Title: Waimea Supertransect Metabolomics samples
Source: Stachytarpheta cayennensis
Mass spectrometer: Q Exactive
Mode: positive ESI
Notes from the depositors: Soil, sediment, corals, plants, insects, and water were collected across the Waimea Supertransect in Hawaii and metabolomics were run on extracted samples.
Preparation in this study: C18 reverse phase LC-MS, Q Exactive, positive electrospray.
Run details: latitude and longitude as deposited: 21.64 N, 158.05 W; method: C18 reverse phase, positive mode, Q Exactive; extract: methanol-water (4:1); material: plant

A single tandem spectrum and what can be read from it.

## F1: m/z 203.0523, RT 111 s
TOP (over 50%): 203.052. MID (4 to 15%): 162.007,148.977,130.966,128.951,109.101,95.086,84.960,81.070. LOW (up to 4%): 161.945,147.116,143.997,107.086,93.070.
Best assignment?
Unassigned.
